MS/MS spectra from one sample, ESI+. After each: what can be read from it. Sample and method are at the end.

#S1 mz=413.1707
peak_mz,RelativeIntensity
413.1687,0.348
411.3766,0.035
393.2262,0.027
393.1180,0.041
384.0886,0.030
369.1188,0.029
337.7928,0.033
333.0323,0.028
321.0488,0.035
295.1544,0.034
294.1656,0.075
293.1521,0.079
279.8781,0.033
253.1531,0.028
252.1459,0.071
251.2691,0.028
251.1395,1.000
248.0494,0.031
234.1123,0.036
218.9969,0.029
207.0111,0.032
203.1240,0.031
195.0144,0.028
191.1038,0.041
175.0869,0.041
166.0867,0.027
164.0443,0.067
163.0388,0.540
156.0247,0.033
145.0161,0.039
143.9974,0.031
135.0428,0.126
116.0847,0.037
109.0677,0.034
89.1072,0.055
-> [M+H]+ of C22H24N2O6; best candidate, uncertain: Dicaffeoylputrescine, O=C(C=Cc1ccc(O)c(O)c1)NCCCCNC(=O)C=Cc1ccc(O)c(O)c1. Elutes at 176 s.
Possible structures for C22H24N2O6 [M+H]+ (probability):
Dicaffeoylputrescine, O=C(C=Cc1ccc(O)c(O)c1)NCCCCNC(=O)C=Cc1ccc(O)c(O)c1, p=0.59
none of these, p=0.41
Peak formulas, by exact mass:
89.1072: C4H13N2+
163.0388: C9H7O3+
175.0869: C10H11N2O+
191.1038: C7H15N2O4+
251.1395: C13H19N2O3+ loss of C9H6O3
413.1687: C22H25N2O6+ precursor

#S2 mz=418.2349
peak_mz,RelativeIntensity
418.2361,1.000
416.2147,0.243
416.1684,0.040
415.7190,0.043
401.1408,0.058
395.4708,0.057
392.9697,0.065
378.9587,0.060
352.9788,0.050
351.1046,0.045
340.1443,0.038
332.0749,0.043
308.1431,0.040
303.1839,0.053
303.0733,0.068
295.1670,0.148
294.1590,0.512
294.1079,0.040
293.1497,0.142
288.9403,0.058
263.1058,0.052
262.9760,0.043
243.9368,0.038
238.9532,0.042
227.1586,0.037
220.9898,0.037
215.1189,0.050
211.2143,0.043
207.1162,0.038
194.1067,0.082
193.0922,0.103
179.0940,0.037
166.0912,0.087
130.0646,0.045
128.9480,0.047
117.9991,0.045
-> Tentative composition C23H28N7O+. Elutes at 178 s.
Peak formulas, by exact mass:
130.0646: C9H8N+
179.0940: C8H11N4O+
207.1162: C16H15+
215.1189: C13H15N2O+
293.1497: C16H17N6+ loss of C7H11NO
294.1079: C14H12N7O+ loss of C9H16
295.1670: C16H19N6+ loss of C7H9NO
418.2361: C23H28N7O+ precursor

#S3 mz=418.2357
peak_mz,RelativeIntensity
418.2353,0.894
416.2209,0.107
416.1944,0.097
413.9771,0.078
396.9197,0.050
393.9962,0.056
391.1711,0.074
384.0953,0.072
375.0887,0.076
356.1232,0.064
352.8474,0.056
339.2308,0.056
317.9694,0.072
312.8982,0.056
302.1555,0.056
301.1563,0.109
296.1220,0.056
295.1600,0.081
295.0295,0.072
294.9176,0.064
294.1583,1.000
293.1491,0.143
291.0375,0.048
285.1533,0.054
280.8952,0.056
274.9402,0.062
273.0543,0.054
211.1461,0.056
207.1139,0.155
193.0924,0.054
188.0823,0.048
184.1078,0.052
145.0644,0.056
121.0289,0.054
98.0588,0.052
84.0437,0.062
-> Ion C23H28N7O+, likely [M+H]+ of C23H27N7O; structure open. Elutes at 180 s.
Peak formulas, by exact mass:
84.0437: C4H6NO+
145.0644: C10H9O+
188.0823: C10H10N3O+
293.1491: C16H17N6+ loss of C7H11NO
418.2353: C23H28N7O+ precursor

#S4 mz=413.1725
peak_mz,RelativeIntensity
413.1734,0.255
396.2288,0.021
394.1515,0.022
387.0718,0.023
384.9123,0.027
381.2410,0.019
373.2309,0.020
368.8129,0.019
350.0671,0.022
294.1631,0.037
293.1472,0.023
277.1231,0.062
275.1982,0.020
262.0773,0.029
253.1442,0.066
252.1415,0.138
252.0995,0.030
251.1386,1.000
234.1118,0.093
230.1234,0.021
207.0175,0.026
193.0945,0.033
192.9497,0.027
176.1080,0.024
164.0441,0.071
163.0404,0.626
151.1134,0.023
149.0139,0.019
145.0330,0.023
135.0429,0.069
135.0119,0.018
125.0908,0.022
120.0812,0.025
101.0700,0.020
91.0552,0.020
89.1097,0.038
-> [M+H]+ of C22H24N2O6; best candidate, uncertain: Dicaffeoylputrescine, O=C(C=Cc1ccc(O)c(O)c1)NCCCCNC(=O)C=Cc1ccc(O)c(O)c1. Elutes at 176 s.
Possible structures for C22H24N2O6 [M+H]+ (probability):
Dicaffeoylputrescine, O=C(C=Cc1ccc(O)c(O)c1)NCCCCNC(=O)C=Cc1ccc(O)c(O)c1, p=0.61
none of these, p=0.39
Peak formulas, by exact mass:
135.0429: C8H7O2+
163.0404: C9H7O3+
234.1118: C13H16NO3+ loss of C9H9NO3
251.1386: C13H19N2O3+ loss of C9H6O3
277.1231: C19H17O2+ loss of C3H8N2O4

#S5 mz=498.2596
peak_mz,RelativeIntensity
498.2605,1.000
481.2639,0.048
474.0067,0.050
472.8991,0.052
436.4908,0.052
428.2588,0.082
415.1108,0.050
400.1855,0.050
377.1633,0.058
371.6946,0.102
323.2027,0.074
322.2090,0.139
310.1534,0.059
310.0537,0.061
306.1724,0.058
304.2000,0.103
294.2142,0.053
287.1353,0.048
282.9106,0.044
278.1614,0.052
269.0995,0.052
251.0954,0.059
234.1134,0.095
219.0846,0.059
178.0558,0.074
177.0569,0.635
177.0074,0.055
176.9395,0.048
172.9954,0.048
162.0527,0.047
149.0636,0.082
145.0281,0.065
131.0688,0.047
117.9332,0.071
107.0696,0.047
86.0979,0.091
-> Tentatively Di-feruloyl-spermidine, COc1cc(C=CC(=O)NCCCCNCCCNC(=O)C=Cc2ccc(O)c(OC)c2)ccc1O or a related isomer (C27H35N3O6, [M+H]+). Elutes at 173 s.
Possible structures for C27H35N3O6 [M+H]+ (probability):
Di-feruloyl-spermidine, COc1cc(C=CC(=O)NCCCCNCCCNC(=O)C=Cc2ccc(O)c(OC)c2)ccc1O, p=0.36
COc1cc(C=CC(=O)NCCCCN(CCCN)C(=O)C=Cc2ccc(O)c(OC)c2)ccc1O, p=0.04
none of these, p=0.60
Peak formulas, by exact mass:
107.0696: C4H11O3+
145.0281: C9H5O2+
234.1134: C13H16NO3+
278.1614: C12H24NO6+
310.1534: C18H20N3O2+ loss of C9H16O4
323.2027: C22H27O2+ loss of C5H9N3O4
400.1855: C21H26N3O5+ loss of C6H10O
498.2605: C27H36N3O6+ precursor

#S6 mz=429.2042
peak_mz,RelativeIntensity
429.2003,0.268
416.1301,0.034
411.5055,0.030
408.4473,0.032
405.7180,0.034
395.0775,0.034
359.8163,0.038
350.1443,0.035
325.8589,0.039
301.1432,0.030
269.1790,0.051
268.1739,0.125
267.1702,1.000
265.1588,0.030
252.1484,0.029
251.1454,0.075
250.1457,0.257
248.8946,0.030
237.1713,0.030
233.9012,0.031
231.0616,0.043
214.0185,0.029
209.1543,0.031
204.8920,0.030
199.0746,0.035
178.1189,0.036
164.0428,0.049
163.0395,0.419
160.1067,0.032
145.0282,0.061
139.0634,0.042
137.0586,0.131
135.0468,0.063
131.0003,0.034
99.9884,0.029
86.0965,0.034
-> No confident match or formula. Elutes at 180 s.

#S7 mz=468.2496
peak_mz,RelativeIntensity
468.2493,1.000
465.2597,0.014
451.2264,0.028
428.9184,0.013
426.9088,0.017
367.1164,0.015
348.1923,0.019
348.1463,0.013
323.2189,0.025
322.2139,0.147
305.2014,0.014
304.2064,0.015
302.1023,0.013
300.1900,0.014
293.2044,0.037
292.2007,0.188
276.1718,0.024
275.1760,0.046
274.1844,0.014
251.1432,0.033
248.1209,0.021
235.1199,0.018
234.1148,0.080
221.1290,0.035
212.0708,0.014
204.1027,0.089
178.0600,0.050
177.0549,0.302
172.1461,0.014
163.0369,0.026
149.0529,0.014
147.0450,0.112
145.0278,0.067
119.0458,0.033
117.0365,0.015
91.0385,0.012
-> Tentatively COc1cc(C=CC(=O)NCCCCN(CCCN)C(=O)C=Cc2ccc(O)cc2)ccc1O or a related isomer (C26H33N3O5, [M+H]+). Class: Cinnamic acids and derivatives. Elutes at 170 s.
Possible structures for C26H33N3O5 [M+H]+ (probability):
COc1cc(C=CC(=O)NCCCCN(CCCN)C(=O)C=Cc2ccc(O)cc2)ccc1O, p=0.11
COc1cc(C=CC(=O)NCCCCNCCCNC(=O)C=Cc2ccc(O)cc2)ccc1O, p=0.11
COc1cc(C=CC(=O)N(CCCCN)CCCNC(=O)C=Cc2ccc(O)cc2)ccc1O, p=0.10
COc1cc(C=CC(=O)NCCCNCCCCNC(=O)C=Cc2ccc(O)cc2)ccc1O, p=0.05
none of these, p=0.63
Peak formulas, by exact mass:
119.0458: C3H7N2O3+
145.0278: C9H5O2+
147.0450: C9H7O2+
177.0549: C10H9O3+
204.1027: C12H14NO2+
212.0708: C13H10NO2+
221.1290: C12H17N2O2+
251.1432: C18H19O+
275.1760: C16H23N2O2+ loss of C10H11NO3
276.1718: C15H22N3O2+ loss of C11H12O3
292.2007: C16H26N3O2+ loss of C10H8O3
300.1900: C14H26N3O4+ loss of C12H8O
302.1023: C16H16NO5+ loss of C10H18N2
304.2064: C22H26N+ loss of C4H8N2O5
305.2014: C21H25N2+ loss of C5H9NO5
322.2139: C17H28N3O3+ loss of C9H6O2
348.1923: C18H26N3O4+ loss of C8H8O
451.2264: C26H31N2O5+ loss of NH3
468.2493: C26H34N3O5+ precursor

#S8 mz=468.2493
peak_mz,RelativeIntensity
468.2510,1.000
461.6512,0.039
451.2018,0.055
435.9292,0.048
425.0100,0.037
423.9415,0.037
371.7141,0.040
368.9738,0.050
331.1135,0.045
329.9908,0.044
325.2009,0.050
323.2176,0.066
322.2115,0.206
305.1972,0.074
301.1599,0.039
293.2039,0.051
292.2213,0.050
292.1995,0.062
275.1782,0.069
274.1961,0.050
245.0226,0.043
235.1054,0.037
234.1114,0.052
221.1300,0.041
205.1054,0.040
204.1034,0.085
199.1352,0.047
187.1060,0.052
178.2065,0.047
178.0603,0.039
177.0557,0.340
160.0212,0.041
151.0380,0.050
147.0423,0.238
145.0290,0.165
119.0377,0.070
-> Tentatively COc1cc(C=CC(=O)NCCCCNCCCNC(=O)C=Cc2ccc(O)cc2)ccc1O or a related isomer (C26H33N3O5, [M+H]+). Elutes at 172 s.
Possible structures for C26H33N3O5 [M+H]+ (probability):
COc1cc(C=CC(=O)NCCCCNCCCNC(=O)C=Cc2ccc(O)cc2)ccc1O, p=0.22
COc1cc(C=CC(=O)N(CCCCN)CCCNC(=O)C=Cc2ccc(O)cc2)ccc1O, p=0.12
COc1cc(C=CC(=O)N(CCCN)CCCCNC(=O)C=Cc2ccc(O)cc2)ccc1O, p=0.11
COc1cc(C=CC(=O)NCCCNCCCCNC(=O)C=Cc2ccc(O)cc2)ccc1O, p=0.10
COc1cc(C=CC(=O)NCCCCN(CCCN)C(=O)C=Cc2ccc(O)cc2)ccc1O, p=0.08
none of these, p=0.37
Peak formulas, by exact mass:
145.0290: C9H5O2+
177.0557: C10H9O3+
204.1034: C12H14NO2+
221.1300: C12H17N2O2+
234.1114: C13H16NO3+
275.1782: C21H23+ loss of C5H11N3O5
293.2039: C20H25N2+ loss of C6H9NO5
301.1599: C22H21O+ loss of C4H13N3O4
322.2115: C17H28N3O3+ loss of C9H6O2
325.2009: C18H29O5+ loss of C8H5N3
468.2510: C26H34N3O5+ precursor

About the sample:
Sample origin: Homo sapiens
MS platform: impact
Material: feces
Extract: ethanol-water (9:1)
Clinical group: healthy
Time: day 6
Method: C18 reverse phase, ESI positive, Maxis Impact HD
Project: Malawi Legume Study
Accession: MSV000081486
